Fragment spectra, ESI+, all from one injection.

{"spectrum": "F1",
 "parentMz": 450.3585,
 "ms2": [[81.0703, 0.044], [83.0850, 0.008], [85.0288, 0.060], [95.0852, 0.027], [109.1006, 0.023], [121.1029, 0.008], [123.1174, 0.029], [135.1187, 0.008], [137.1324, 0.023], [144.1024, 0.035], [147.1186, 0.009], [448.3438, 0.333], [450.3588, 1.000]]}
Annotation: Ion formula probably C27H48NO4+. Eluted at 517 s.

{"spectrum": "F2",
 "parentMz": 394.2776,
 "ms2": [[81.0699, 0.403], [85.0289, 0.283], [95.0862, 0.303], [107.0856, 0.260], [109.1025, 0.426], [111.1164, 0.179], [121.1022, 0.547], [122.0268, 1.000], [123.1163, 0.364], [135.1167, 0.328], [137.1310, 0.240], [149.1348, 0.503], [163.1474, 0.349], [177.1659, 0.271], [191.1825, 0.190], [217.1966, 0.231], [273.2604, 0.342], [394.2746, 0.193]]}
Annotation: Tentatively S-geranylgeranyl-cysteine, CC(C)=CCCC(C)=CCCC(C)=CCCC(C)=CCSCC(N)C(=O)O or a related isomer (C23H39NO2S, [M+H]+). Class: Prenol lipids. Estimated probability 0.51. Eluted at 514 s.
Ranked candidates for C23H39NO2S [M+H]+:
- S-geranylgeranyl-cysteine, CC(C)=CCCC(C)=CCCC(C)=CCCC(C)=CCSCC(N)C(=O)O, p=34%
- CC(C)=CCCC(C)=CCC(C=C(C)CCC=C(C)C)SCC(N)C(=O)O, p=6%
- CC(C)=CCCC(C)=CCCC(C)=CCCC(C)=CCNC(CS)C(=O)O, p=5%
- CC(C)=CCCC(C)=CCCC(C)=CCCC(C)=CCOC(=O)C(N)CS, p=3%
- other, p=52%
Peak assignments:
- m/z 394.2746 C23H40NO2S+ precursor
- m/z 273.2604 C17H37S+
- m/z 163.1474 C12H19+
- m/z 135.1167 C10H15+
- m/z 123.1163 C9H15+
- m/z 122.0268 C3H8NO2S+
- m/z 121.1022 C9H13+
- m/z 111.1164 C8H15+
- m/z 107.0856 C8H11+
- m/z 95.0862 C7H11+
- m/z 85.0289 C4H5O2+
- m/z 81.0699 C6H9+

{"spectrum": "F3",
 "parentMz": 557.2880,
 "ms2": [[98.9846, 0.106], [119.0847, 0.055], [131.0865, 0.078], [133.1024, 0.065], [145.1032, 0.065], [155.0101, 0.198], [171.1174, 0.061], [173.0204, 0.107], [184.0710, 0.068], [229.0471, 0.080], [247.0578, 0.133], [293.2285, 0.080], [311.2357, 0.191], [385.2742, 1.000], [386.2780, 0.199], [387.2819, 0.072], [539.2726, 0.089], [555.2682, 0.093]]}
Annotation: Tentatively the lipid LPG 22:6 (C28H45O9P, [M+H]+). Estimated probability 0.50. Eluted at 514 s.
Peak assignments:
- m/z 385.2742 C25H37O3+
- m/z 311.2357 C15H36O4P+
- m/z 247.0578 C6H16O8P+
- m/z 229.0471 C6H14O7P+
- m/z 173.0204 C3H10O6P+
- m/z 171.1174 C13H15+
- m/z 155.0101 C3H8O5P+
- m/z 131.0865 C10H11+
- m/z 119.0847 C9H11+
- m/z 98.9846 H4O4P+

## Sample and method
MS platform: maXis
Run type: pooled QC
Dataset: CalTech murine model autism study
Tags: mouse, autism, fecal, brain, placenta, intestine
Repository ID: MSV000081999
